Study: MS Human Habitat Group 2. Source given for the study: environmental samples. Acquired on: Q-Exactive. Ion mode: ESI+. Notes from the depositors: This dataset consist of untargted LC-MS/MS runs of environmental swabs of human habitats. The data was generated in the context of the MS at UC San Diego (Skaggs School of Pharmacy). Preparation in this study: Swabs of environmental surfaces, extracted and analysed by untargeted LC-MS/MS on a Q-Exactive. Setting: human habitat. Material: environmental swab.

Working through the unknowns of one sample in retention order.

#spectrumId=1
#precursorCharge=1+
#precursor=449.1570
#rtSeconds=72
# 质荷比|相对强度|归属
84.0458|0.206|
123.0457|0.206|
130.0499|0.803|C5H8NO3+
139.0398|0.097|C7H7O3+
147.0454|0.057|
147.0764|1.000|C5H11N2O3+
151.0389|0.488|C8H7O3+
165.0569|0.063|
178.1545|0.043|
181.0516|0.091|
193.0536|0.045|
249.1617|0.055|
303.0864|0.821|C16H15O6+
304.0941|0.229|C16H16O6+•
307.7358|0.041|
389.1929|0.052|
Interpretation: Ion C21H25N2O9+, likely [M+H]+ of C21H24N2O9; structure open. (p = 0.88).
Structure candidates for C21H24N2O9 [M+H]+, most likely first: 0.15 NC(=O)CCC(NCc1c(O)cc(O)c2c1OC(c1ccc(O)c(O)c1)C(O)C2)C(=O)O (in silico) | 0.85 none of these

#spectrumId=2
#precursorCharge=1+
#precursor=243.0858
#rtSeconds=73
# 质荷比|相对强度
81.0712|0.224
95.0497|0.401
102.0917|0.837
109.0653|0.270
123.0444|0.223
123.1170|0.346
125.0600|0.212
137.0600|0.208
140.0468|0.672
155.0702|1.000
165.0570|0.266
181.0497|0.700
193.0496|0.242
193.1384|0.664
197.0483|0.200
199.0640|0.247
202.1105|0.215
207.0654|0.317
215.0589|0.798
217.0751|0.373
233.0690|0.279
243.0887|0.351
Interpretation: [M+H]+ of C11H14O6; best candidate, uncertain: 2,3-dihydroxy-1-(4-hydroxy-3,5-dimethoxyphenyl)propan-1-one, COc1cc(C(=O)C(O)CO)cc(OC)c1O.

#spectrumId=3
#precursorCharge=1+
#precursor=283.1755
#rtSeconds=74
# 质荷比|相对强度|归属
87.0454|0.033|
89.0602|1.000|C4H9O2+ (*CCOCCO)
90.0645|0.051|
95.0506|0.041|
99.0455|0.055|
123.0821|0.038|
133.0860|0.547|
134.0910|0.031|
177.1123|0.110|C8H17O4+ (*CCOCCOCCOCCO)
195.1253|0.036|
225.1135|0.050|
239.0592|0.051|
239.1485|0.245|C10H23O6+ loss of C2H4O
253.0853|0.073|
257.0735|0.070|
265.1458|0.091|
Interpretation: [M+H]+ of C12H26O7, probably Hexaethylene glycol, OCCOCCOCCOCCOCCOCCO. Likely class: Organooxygen compounds. A better scan would help confirm this. (p = 0.81).
Structure candidates for C12H26O7 [M+H]+, most likely first: 0.81 Hexaethylene glycol, OCCOCCOCCOCCOCCOCCO | 0.19 none of these

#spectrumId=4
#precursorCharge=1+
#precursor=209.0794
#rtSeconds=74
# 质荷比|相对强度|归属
93.0704|0.226|C7H9+
95.0506|0.231|
95.0860|0.184|C7H11+
99.0443|0.343|C5H7O2+
105.0339|0.426|C7H5O+
105.0701|0.208|C8H9+
107.0870|0.193|
109.0651|0.435|C7H9O+
121.0649|0.379|C8H9O+ loss of C3H4O3
123.0807|0.298|
135.0808|0.184|
136.0756|0.204|
148.1138|0.151|
149.0597|0.884|C9H9O2+ loss of C2H4O2
149.0979|0.364|
151.0754|0.493|C9H11O2+ loss of C2H2O2
165.0934|0.152|
167.0725|0.208|
178.0629|0.272|C10H10O3+•
193.0857|0.166|
194.0572|0.439|C10H10O4+•
209.0823|1.000|C11H13O4+ precursor
Interpretation: Best ion formula, uncertain: C11H13O4+. A better scan would help confirm this. (p = 0.82)

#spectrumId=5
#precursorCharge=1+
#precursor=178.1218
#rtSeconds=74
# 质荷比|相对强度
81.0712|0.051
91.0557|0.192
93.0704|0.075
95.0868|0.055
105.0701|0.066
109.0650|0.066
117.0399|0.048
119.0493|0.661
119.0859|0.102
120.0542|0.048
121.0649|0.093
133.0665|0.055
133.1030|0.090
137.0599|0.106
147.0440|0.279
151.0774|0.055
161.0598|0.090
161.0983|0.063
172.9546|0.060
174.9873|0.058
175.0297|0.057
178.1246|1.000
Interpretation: Precursor loses C3H9N to 119.0493. Small ions: 121.0649 C8H9O+, 119.0859 C9H11+, 109.0650 C7H9O+, 105.0701 C8H9+, 93.0704 C7H9+. No formula scored well. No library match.

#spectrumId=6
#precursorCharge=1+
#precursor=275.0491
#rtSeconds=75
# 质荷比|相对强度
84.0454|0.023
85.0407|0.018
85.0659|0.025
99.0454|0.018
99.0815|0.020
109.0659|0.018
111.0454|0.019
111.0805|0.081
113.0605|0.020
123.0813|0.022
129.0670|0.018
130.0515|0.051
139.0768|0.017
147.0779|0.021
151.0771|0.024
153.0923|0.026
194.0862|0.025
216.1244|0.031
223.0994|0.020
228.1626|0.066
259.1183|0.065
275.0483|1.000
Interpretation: Best ion formula, uncertain: C13H11N2O3S+.

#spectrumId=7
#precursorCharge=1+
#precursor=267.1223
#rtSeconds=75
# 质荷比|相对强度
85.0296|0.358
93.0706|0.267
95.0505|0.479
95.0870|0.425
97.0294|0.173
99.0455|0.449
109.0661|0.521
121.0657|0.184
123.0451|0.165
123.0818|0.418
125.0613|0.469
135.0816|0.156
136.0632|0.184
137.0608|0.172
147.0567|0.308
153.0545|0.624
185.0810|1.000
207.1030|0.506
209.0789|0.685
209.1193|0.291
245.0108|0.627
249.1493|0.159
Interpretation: Precursor loses C6H10O4 to 121.0657. Small ions: 121.0657 C8H9O+, 93.0706 C7H9+. No formula scored well. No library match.

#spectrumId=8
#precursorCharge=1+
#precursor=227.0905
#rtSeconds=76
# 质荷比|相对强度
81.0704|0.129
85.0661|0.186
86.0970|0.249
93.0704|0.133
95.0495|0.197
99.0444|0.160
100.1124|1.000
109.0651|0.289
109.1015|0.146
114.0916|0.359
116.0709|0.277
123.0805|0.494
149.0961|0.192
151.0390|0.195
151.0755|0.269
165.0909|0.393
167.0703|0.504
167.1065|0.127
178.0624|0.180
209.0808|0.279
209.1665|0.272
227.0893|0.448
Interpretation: Precursor loses H2O to 209.0808, C2H4O2 to 167.0703, C5H8O4 to 95.0495. Small ions: 116.0709 C5H10NO2+, 109.1015 C8H13+, 109.0651 C7H9O+, 99.0444 C5H7O2+, 95.0495 C6H7O+, 93.0704 C7H9+, 81.0704 C6H9+. No formula scored well. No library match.

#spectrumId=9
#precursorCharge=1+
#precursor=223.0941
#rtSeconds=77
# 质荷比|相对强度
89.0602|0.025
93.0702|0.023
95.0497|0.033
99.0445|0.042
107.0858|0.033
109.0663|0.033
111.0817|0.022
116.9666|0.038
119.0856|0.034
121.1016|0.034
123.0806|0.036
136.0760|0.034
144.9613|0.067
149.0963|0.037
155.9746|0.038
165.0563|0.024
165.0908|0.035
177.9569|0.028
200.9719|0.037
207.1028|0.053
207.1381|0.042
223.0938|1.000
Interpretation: Ion C10H16NaO4+, likely [M+Na]+ of C10H16O4; structure open.

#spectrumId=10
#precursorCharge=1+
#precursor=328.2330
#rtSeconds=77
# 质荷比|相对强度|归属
87.0446|0.104|C4H7O2+
89.0602|0.818|C4H9O2+
133.0860|0.636|
134.0910|0.053|
177.1122|0.223|C8H17O4+
195.1255|0.062|
239.1522|0.054|
283.1460|0.049|
283.1748|1.000|C12H27O7+ loss of C2H7N
284.1831|0.170|
Interpretation: [M+NH4]+ of C14H30O7; best candidate, uncertain: CCOCCOCCOCCOCCOCCOCCO. Likely class: Organooxygen compounds. (p = 0.61).
Structure candidates for C14H30O7 [M+NH4]+, most likely first: 0.61 CCOCCOCCOCCOCCOCCOCCO | 0.39 none of these

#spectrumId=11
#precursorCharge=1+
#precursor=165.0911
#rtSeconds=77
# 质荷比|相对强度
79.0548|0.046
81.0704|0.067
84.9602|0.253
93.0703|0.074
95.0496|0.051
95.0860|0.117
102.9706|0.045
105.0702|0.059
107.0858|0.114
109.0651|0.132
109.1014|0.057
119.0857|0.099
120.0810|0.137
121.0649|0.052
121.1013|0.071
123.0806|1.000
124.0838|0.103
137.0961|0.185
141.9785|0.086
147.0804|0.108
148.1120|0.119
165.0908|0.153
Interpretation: Precursor loses H2O to 147.0804, CO to 137.0961. Ranked ion formulas (unconfirmed): C10H13O2+, score 0.83. Under C10H13O2+: fragments: 147.0804 C10H11O+, 137.0961 C9H13O+, 121.0649 C8H9O+, 119.0857 C9H11+, 109.1014 C8H13+, 109.0651 C7H9O+, 107.0858 C8H11+, 105.0702 C8H9+, 95.0860 C7H11+, 95.0496 C6H7O+, 93.0703 C7H9+, 81.0704 C6H9+, 79.0548 C6H7+. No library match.

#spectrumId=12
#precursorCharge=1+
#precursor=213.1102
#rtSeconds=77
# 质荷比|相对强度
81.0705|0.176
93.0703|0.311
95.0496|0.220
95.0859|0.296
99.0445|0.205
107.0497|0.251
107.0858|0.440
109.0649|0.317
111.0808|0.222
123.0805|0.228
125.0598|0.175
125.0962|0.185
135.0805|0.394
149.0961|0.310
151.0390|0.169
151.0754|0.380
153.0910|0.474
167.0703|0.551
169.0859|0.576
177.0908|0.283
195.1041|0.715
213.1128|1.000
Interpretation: No formula scored well. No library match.

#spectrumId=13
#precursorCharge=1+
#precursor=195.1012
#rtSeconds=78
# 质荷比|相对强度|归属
79.0547|0.100|C6H7+
89.0601|0.255|
93.0703|0.142|C7H9+
95.0496|0.137|C6H7O+
107.0859|0.216|C8H11+ loss of C3H4O3
109.0650|0.193|C7H9O+ loss of C4H6O2
116.9664|1.000|
121.1015|0.101|
123.0447|0.096|C7H7O2+ loss of C4H8O
135.0444|0.183|C8H7O2+ loss of C3H8O
135.0805|0.354|
137.0599|0.203|C8H9O2+ loss of C3H6O
137.0960|0.098|C9H13O+ loss of C2H2O2
149.0961|0.215|C10H13O+ loss of CH2O2
151.0390|0.246|C8H7O3+ loss of C3H8
151.0754|0.156|C9H11O2+ loss of C2H4O
153.0908|0.116|C9H13O2+ loss of C2H2O
173.0287|0.399|
177.0904|0.141|C11H13O2+ loss of H2O
179.0697|0.133|C10H11O3+ loss of CH4
179.1090|0.101|
195.1036|0.418|C11H15O3+ precursor
Interpretation: Ion C11H15O3+, likely [M+H]+ of C11H14O3; structure open. (p = 0.93)

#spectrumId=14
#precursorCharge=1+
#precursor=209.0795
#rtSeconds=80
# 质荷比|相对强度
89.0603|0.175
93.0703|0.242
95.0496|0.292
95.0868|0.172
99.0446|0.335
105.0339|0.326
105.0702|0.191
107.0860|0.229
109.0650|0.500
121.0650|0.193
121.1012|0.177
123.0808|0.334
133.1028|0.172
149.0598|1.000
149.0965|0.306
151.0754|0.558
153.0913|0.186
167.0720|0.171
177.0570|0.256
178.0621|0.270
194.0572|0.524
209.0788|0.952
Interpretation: Precursor loses C2H4O2 to 149.0598. Small ions: 149.0965 C10H13O+, 121.0650 C8H9O+, 109.0650 C7H9O+, 107.0860 C8H11+, 105.0702 C8H9+, 99.0446 C5H7O2+, 95.0496 C6H7O+, 93.0703 C7H9+, 89.0603 C4H9O2+. No formula scored well. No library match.

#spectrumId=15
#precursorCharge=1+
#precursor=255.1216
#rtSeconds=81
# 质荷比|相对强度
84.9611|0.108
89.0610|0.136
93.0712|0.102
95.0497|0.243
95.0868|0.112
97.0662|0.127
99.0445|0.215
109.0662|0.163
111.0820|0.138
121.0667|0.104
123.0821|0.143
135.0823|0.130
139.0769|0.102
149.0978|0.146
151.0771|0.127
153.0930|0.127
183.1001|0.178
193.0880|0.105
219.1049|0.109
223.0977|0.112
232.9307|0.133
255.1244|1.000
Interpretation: Small ions: 99.0445 C5H7O2+, 95.0497 C6H7O+. No formula scored well. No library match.

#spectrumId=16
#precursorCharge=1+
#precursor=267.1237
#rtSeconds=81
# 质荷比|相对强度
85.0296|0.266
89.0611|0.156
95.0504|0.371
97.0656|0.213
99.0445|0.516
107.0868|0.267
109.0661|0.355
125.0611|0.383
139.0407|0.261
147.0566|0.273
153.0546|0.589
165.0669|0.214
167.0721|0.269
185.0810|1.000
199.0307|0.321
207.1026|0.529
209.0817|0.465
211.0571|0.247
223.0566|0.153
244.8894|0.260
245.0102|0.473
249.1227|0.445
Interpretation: Precursor loses C2H4O2 to 207.1026. Small ions: 99.0445 C5H7O2+, 97.0656 C6H9O+. Ranked ion formulas (unconfirmed): C14H19O5+, score 0.09. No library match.

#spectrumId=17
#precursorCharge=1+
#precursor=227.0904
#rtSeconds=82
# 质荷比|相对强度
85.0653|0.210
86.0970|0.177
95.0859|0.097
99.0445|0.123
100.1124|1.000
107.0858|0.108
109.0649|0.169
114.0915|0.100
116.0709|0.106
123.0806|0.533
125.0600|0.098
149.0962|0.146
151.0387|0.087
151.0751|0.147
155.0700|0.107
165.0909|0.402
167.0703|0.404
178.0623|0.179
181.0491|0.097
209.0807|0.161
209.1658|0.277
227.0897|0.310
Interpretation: Precursor loses H2O to 209.0807, C2H4O2 to 167.0703. Small ions: 149.0962 C10H13O+, 125.0600 C7H9O2+, 116.0709 C5H10NO2+, 109.0649 C7H9O+, 107.0858 C8H11+, 99.0445 C5H7O2+, 95.0859 C7H11+, 85.0653 C5H9O+. No formula scored well. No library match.

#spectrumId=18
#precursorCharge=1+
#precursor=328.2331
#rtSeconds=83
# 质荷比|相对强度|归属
87.0446|0.167|C4H7O2+
89.0602|0.900|C4H9O2+
133.0860|0.650|
134.0909|0.047|
177.1119|0.250|C8H17O4+
195.1254|0.044|
200.1048|0.035|
239.1513|0.038|
282.1814|0.070|
283.1307|0.040|
283.1749|1.000|C12H27O7+ loss of C2H7N
284.1833|0.168|
328.2378|0.090|
Interpretation: [M+NH4]+ of C14H30O7; best candidate, uncertain: CCOCCOCCOCCOCCOCCOCCO. Likely class: Organooxygen compounds. (p = 0.61).
Structure candidates for C14H30O7 [M+NH4]+, most likely first: 0.61 CCOCCOCCOCCOCCOCCOCCO | 0.39 none of these

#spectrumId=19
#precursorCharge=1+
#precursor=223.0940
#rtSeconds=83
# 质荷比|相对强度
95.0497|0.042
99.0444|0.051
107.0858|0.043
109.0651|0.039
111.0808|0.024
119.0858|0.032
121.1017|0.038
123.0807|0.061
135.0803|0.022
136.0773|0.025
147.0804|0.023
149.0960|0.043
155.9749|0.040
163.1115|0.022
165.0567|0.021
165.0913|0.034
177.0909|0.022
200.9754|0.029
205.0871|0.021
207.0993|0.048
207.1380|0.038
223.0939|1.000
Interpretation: Best ion formula, uncertain: C10H16NaO4+.

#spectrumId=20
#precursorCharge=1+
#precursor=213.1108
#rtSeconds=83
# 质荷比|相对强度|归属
81.0704|0.177|C6H9+
85.0654|0.233|C5H9O+
93.0704|0.273|C7H9+
95.0496|0.272|C6H7O+
95.0860|0.220|C7H11+
99.0445|0.155|C5H7O2+
107.0494|0.319|C7H7O+
107.0858|0.560|C8H11+
109.0652|0.363|C7H9O+
111.0808|0.157|C7H11O+
123.0807|0.246|
125.0960|0.163|
135.0805|0.619|
149.0961|0.352|C10H13O+ loss of CH2O2 + H2O
151.0753|0.482|C9H11O2+ loss of C2H6O2
153.0909|0.539|C9H13O2+ loss of C2H4O2
163.0753|0.253|C10H11O2+ loss of CH6O2
167.0702|0.745|C9H11O3+ loss of C2H6O
169.0859|0.798|C9H13O3+ loss of C2H4O
177.0909|0.333|C11H13O2+ loss of 2 H2O
195.1011|1.000|C11H15O3+ loss of H2O
213.1127|0.898|C11H17O4+ precursor
Interpretation: Ion C11H17O4+, likely [M+H]+ of C11H16O4; structure open. A better scan would help confirm this. (p = 0.73)

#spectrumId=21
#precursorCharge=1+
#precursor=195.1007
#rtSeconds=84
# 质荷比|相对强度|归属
81.0704|0.169|C6H9+
89.0602|0.361|
93.0705|0.246|C7H9+
95.0496|0.286|C6H7O+
99.0446|0.156|C5H7O2+ loss of C6H8O
107.0495|0.164|C7H7O+ loss of C4H8O2
107.0859|0.489|C8H11+ loss of C3H4O3
109.0650|0.326|C7H9O+ loss of C4H6O2
116.9664|0.277|
121.1011|0.158|
131.0857|0.190|C10H11+ loss of CH2O2 + H2O
133.1012|0.157|
135.0442|0.386|C8H7O2+ loss of C3H8O
135.0804|0.793|
137.0597|0.267|C8H9O2+ loss of C3H6O
149.0962|0.419|C10H13O+ loss of CH2O2
151.0388|0.273|C8H7O3+ loss of C3H8
151.0754|0.225|C9H11O2+ loss of C2H4O
177.0906|0.359|C11H13O2+ loss of H2O
179.0699|0.164|C10H11O3+ loss of CH4
179.1091|0.158|
195.1009|1.000|C11H15O3+ precursor
Interpretation: Ion C11H15O3+, likely [M+H]+ of C11H14O3; structure open. (p = 0.84)

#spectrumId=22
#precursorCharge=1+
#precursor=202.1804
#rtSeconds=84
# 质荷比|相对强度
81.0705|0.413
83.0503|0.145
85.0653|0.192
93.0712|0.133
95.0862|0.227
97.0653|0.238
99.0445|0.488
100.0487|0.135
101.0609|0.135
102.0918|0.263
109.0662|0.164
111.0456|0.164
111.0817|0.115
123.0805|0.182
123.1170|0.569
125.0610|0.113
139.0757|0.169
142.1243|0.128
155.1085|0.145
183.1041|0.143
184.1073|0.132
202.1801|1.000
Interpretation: Composition C11H24NO2+; not identified further.
